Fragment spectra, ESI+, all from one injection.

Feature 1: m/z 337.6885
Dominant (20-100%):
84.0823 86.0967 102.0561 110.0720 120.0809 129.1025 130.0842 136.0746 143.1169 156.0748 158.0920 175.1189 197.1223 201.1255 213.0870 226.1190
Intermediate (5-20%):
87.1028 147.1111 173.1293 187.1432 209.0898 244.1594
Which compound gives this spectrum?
Small ions: 120.0809 C8H10N+, 86.0967 C5H12N+. Possible markers: 120.0809 (phenylalanine immonium), 86.0967 (leucine or isoleucine immonium). RT = 171 s

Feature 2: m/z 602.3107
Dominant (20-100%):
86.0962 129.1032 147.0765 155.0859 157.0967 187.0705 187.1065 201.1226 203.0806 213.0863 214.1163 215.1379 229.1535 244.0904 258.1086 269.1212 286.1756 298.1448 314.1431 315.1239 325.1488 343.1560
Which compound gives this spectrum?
Likely formula C25H43N7O10 ([M+H]+, ion C25H44N7O10+). A better scan would help confirm this. (p = 0.86). RT = 171 s.
Peaks: 86.0962 = C5H12N+; 129.1032 = C6H13N2O+; 147.0765 = C5H11N2O3+; 155.0859 = C12H11+; 157.0967 = C7H13N2O2+; 187.0705 = C7H11N2O4+; 201.1226 = C9H17N2O3+; 203.0806 = C11H11N2O2+; 213.0863 = C9H13N2O4+; 214.1163 = C7H14N6O2+•; 269.1212 = C6H17N6O6+; 298.1448 = C18H20NO3+; 343.1560 = C9H23N6O8+

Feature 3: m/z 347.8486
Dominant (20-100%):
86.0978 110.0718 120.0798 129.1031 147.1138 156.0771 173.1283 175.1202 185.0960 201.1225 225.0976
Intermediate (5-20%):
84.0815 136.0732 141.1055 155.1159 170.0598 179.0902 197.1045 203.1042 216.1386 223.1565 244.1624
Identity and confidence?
Small ions: 129.1031 C6H13N2O+, 84.0815 C5H10N+. Possible markers: 84.0815 (lysine or pipecolate immonium). RT = 171 s

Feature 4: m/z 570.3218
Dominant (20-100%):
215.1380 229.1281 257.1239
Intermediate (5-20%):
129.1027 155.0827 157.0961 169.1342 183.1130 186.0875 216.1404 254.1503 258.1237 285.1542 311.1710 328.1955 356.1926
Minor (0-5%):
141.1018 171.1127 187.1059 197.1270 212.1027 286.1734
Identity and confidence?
Likely formula C25H43N7O8 ([M+H]+, ion C25H44N7O8+). (p = 0.73). RT = 172 s.
Peaks: 129.1027 = C6H13N2O+; 169.1342 = C9H17N2O+; 171.1127 = C8H15N2O2+; 183.1130 = C9H15N2O2+; 186.0875 = C7H12N3O3+; 212.1027 = C9H14N3O3+; 215.1380 = C10H19N2O3+; 254.1503 = C12H20N3O3+; 258.1237 = C14H16N3O2+; 286.1734 = C8H24N5O6+; 356.1926 = C15H26N5O5+

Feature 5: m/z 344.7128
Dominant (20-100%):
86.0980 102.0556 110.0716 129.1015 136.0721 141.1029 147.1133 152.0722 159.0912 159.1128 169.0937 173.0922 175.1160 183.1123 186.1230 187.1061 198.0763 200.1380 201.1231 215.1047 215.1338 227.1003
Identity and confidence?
Small ions: 141.1029 C7H13N2O+, 102.0556 C4H8NO2+. RT = 172 s

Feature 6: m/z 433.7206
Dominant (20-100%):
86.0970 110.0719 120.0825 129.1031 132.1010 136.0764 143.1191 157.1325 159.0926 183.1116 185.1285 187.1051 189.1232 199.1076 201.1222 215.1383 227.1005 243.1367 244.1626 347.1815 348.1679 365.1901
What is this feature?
Small ions: 136.0764 C8H10NO+, 129.1031 C6H13N2O+, 86.0970 C5H12N+. Possible markers: 136.0764 (tyrosine immonium), 86.0970 (leucine or isoleucine immonium). RT = 172 s

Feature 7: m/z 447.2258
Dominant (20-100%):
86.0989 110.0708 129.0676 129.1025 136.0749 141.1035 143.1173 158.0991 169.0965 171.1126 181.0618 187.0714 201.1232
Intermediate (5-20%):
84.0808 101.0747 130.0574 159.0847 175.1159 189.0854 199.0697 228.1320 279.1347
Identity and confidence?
Small ions: 110.0708 C5H8N3+, 84.0808 C5H10N+. Possible markers: 110.0708 (histidine immonium), 84.0808 (lysine or pipecolate immonium). RT = 173 s

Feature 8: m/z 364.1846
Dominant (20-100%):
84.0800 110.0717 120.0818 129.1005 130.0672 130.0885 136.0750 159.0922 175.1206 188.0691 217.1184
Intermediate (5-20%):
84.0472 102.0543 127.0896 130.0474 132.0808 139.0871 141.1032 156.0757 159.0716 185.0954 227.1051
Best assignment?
Small ions: 141.1032 C7H13N2O+, 139.0871 C7H11N2O+, 132.0808 C9H10N+, 120.0818 C8H10N+, 102.0543 C4H8NO2+, 84.0800 C5H10N+. Possible markers: 120.0818 (phenylalanine immonium), 84.0800 (lysine or pipecolate immonium). RT = 173 s

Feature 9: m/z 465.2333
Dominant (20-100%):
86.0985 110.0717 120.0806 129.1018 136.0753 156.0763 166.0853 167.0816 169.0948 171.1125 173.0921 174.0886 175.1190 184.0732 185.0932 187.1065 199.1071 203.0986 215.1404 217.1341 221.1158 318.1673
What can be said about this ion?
Ion formula probably C22H33N4O7+. This spectrum alone may not be enough to confirm it. (p = 0.60). RT = 173 s.
Peaks: 110.0717 = C5H8N3+; 120.0806 = C8H10N+; 129.1018 = C6H13N2O+; 136.0753 = C8H10NO+; 156.0763 = C6H10N3O2+; 166.0853 = C9H12NO2+; 167.0816 = C8H11N2O2+; 171.1125 = C8H15N2O2+; 173.0921 = C7H13N2O3+; 175.1190 = C6H15N4O2+; 185.0932 = C8H13N2O3+; 199.1071 = C9H15N2O3+; 215.1404 = C10H19N2O3+; 217.1341 = C13H17N2O+

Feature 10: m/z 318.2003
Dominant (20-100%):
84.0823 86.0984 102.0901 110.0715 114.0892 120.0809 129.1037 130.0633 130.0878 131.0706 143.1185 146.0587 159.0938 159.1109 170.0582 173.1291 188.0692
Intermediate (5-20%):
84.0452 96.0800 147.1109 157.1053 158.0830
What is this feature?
Small ions: 120.0809 C8H10N+, 96.0800 C6H10N+, 84.0452 C4H6NO+. Possible markers: 120.0809 (phenylalanine immonium). RT = 174 s

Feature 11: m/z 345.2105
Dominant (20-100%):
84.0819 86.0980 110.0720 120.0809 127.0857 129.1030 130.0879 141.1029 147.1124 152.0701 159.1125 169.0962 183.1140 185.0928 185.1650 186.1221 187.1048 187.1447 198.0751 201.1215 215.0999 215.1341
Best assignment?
Likely formula C15H28N4O5 ([M+H]+, ion C15H29N4O5+). A better scan would help confirm this. (p = 0.85). RT = 174 s.
Possible structures for C15H28N4O5 [M+H]+ (probability): Asn-Leu-Val, CC(C)CC(NC(=O)C(N)CC(N)=O)C(=O)NC(C(=O)O)C(C)C: 0.05; Asn-Val-Leu, CC(C)CC(NC(=O)C(NC(=O)C(N)CC(N)=O)C(C)C)C(=O)O: 0.04; Leu-Asn-Val, CC(C)CC(N)C(=O)NC(CC(N)=O)C(=O)NC(C(=O)O)C(C)C: 0.03; something else: 0.88
Peaks: 110.0720 = C5H8N3+; 120.0809 = C8H10N+; 127.0857 = C6H11N2O+; 129.1030 = C6H13N2O+; 141.1029 = C7H13N2O+; 147.1124 = C6H15N2O2+; 152.0701 = C8H10NO2+; 159.1125 = C7H15N2O2+; 169.0962 = C8H13N2O2+; 183.1140 = C9H15N2O2+; 185.0928 = C8H13N2O3+; 185.1650 = C10H21N2O+; 187.1447 = C9H19N2O2+; 198.0751 = C9H12NO4+

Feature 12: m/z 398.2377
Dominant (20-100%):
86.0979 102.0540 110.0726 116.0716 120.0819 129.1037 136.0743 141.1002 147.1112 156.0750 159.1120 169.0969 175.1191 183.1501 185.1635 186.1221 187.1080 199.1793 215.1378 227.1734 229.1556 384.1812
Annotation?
Small ions: 116.0716 C5H10NO2+, 102.0540 C4H8NO2+. RT = 175 s

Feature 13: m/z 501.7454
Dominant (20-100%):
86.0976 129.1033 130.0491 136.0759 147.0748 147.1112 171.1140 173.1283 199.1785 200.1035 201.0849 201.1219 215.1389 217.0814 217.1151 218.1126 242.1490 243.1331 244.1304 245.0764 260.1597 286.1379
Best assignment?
Small ions: 130.0491 C5H8NO3+, 129.1033 C6H13N2O+. RT = 176 s

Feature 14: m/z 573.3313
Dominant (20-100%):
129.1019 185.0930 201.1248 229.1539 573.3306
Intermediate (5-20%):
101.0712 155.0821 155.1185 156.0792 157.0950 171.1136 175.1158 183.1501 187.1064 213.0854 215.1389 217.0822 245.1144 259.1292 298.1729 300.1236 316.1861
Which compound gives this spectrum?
Small ions: 155.1185 C8H15N2O+, 101.0712 C4H9N2O+. RT = 176 s

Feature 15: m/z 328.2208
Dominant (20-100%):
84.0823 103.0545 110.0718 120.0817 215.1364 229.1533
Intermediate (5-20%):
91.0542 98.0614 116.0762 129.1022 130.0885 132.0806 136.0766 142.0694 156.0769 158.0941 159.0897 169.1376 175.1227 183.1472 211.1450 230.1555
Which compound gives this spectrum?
Likely formula C16H29N3O4 ([M+H]+, ion C16H30N3O4+). A better scan would help confirm this. (p = 0.81). RT = 176 s.
Peaks: 91.0542 = C7H7+; 103.0545 = C8H7+; 110.0718 = C5H8N3+; 120.0817 = C8H10N+; 129.1022 = C6H13N2O+; 132.0806 = C9H10N+; 136.0766 = C8H10NO+; 156.0769 = C6H10N3O2+; 175.1227 = C11H15N2+; 211.1450 = C11H19N2O2+; 229.1533 = C11H21N2O3+

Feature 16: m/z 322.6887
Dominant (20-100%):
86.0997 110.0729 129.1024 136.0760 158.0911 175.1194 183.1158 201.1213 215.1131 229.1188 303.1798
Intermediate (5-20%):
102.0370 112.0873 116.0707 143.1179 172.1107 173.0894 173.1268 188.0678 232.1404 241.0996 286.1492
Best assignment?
Small ions: 116.0707 C5H10NO2+. RT = 176 s

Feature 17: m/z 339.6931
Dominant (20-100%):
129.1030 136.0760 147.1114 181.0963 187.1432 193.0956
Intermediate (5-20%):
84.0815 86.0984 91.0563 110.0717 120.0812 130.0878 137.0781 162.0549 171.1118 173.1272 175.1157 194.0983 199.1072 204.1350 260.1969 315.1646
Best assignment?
Small ions: 136.0760 C8H10NO+, 129.1030 C6H13N2O+, 120.0812 C8H10N+, 84.0815 C5H10N+. Possible markers: 136.0760 (tyrosine immonium), 120.0812 (phenylalanine immonium). RT = 176 s

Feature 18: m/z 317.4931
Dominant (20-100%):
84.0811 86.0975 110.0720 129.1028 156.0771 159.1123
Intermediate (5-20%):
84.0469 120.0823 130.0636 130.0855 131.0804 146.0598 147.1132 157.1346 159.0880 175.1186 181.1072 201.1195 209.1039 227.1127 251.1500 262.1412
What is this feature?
Small ions: 84.0811 C5H10N+. Possible markers: 84.0811 (lysine or pipecolate immonium). RT = 177 s

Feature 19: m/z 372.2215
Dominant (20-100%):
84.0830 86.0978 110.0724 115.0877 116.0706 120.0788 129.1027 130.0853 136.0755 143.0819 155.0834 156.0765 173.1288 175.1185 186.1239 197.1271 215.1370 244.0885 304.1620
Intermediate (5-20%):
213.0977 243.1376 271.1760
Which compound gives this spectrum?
Mass differences fit C5H8 to 304.1620. Small ions: 129.1027 C6H13N2O+, 116.0706 C5H10NO2+. RT = 177 s

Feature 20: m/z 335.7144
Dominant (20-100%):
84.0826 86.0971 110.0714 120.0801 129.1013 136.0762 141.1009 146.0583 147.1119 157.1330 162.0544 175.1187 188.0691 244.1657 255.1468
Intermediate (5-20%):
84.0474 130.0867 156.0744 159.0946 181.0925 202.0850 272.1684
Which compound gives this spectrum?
Small ions: 130.0867 C6H12NO2+, 120.0801 C8H10N+, 86.0971 C5H12N+. Possible markers: 120.0801 (phenylalanine immonium), 86.0971 (leucine or isoleucine immonium). RT = 177 s

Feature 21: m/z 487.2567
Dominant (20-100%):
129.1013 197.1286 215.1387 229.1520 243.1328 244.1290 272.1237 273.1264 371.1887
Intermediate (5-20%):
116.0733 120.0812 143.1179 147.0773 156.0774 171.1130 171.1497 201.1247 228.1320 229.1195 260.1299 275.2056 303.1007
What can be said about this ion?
Small ions: 171.1497 C9H19N2O+, 120.0812 C8H10N+. Possible markers: 120.0812 (phenylalanine immonium). RT = 177 s

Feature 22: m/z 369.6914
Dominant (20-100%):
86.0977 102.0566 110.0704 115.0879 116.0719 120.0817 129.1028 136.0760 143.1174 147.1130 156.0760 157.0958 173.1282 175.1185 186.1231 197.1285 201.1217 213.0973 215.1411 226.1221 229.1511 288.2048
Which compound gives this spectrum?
Small ions: 156.0760 C6H10N3O2+, 136.0760 C8H10NO+, 129.1028 C6H13N2O+, 120.0817 C8H10N+. Possible markers: 136.0760 (tyrosine immonium), 120.0817 (phenylalanine immonium). RT = 177 s

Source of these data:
Source: Mus musculus
Instrument: maXis 4G
Treatment: glycocholic acid gavage
Material: jejunum
Extract: methanol-water (7:3)
Dataset: Bile acids gavage experiment
